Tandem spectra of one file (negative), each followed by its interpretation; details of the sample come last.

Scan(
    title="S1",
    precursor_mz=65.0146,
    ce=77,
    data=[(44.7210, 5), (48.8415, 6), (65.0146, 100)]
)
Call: Ion formula probably C3HN2-. This scan alone may not settle the call. Retention 889 s.

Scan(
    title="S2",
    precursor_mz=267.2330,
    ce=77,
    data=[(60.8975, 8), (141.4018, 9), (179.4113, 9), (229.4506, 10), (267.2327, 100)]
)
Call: Ion formula probably C17H31O2-. This scan alone may not settle the call. Retention 888 s.

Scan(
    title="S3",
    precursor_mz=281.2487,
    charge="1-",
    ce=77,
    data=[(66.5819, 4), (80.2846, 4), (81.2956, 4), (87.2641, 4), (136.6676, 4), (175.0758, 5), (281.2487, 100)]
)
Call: Ion formula C18H33O2-; adduct and structure open. This scan alone may not settle the call. Retention 887 s.

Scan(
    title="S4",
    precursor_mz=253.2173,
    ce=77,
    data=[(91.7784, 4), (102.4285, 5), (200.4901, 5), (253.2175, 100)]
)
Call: Ion formula C16H29O2-; adduct and structure open. This scan alone may not settle the call. Retention 885 s.

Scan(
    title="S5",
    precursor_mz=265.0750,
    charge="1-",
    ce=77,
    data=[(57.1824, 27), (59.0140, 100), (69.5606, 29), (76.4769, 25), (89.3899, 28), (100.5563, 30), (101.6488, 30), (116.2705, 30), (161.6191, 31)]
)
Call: Ion formula C10H17O6S-; adduct and structure open. This scan alone may not settle the call. Some main peaks are unassigned, so the spectrum may be mixed. Retention 888 s.

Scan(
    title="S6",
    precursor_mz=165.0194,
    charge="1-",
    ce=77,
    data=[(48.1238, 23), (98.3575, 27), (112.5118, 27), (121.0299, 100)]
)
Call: C8H5O4-; most likely C8H6O4 as [M-H]-. No structure assigned. This scan alone may not settle the call. Estimated probability 0.90. Retention 889 s.
Annotated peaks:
121.0299: C7H5O2- (CO2 lost)

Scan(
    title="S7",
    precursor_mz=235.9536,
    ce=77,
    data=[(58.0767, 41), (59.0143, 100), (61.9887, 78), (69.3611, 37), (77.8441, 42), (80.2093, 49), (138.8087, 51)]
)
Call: Reads as inorganic or metal-containing ion. This scan alone may not settle the call. Estimated probability 0.78. Retention 886 s.

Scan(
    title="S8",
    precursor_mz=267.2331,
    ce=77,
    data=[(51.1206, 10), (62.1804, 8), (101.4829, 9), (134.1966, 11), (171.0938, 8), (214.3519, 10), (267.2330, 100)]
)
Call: Ion formula probably C17H31O2-. This scan alone may not settle the call. Retention 884 s.

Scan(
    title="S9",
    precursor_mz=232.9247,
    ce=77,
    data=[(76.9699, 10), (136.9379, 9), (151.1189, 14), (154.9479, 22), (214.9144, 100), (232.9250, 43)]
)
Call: Reads as inorganic or metal-containing ion. Estimated probability 0.80. Retention 885 s.

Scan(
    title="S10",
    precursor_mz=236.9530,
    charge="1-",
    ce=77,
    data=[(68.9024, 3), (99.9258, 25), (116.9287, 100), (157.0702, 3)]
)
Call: Reads as inorganic or metal-containing ion. This scan alone may not settle the call. Estimated probability 0.78. Retention 887 s.

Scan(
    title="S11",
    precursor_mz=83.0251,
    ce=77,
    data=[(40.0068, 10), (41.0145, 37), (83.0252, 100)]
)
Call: C3H3N2O-; most likely C3H4N2O as [M-H]-. No structure assigned. Estimated probability 0.98. Retention 884 s.
Ranked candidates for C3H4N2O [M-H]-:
45% N-cyanoacetamide, CC(=O)NC#N
55% not listed

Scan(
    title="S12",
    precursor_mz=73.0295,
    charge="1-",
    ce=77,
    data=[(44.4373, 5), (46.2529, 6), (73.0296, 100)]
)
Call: Ion formula C3H5O2-; adduct and structure open. This scan alone may not settle the call. Retention 887 s.

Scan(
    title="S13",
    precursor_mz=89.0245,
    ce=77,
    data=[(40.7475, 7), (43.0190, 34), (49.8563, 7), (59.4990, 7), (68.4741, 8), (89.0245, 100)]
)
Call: Ion formula C3H5O3-; adduct and structure open. This scan alone may not settle the call. Estimated probability 0.98. Retention 888 s.
Annotated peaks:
43.0190: C2H3O- (CH2O2 lost)
89.0245: C3H5O3- precursor

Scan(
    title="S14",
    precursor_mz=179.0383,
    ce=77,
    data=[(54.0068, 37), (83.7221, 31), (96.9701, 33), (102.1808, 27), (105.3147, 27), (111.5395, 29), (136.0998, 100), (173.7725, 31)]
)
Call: Ion formula probably C6H11O4S-. Another ion of the same compound would help confirm this. Some main peaks are unassigned, so the spectrum may be mixed. Retention 889 s.

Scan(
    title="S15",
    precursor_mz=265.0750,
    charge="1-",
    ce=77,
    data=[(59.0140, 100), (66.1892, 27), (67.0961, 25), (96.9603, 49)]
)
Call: C10H17O6S-; most likely C10H18O6S as [M-H]-. No structure assigned. Estimated probability 0.78. Retention 884 s.
Annotated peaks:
59.0140: C2H3O2-
96.9603: HO4S-

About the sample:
Species: Escherichia coli
Acquired on: Thermo Orbitrap Exploris 240
Time: 2 h
Strain: clinical isolate
Material: bacterial cell pellet
Dose: 4x MIC
Title: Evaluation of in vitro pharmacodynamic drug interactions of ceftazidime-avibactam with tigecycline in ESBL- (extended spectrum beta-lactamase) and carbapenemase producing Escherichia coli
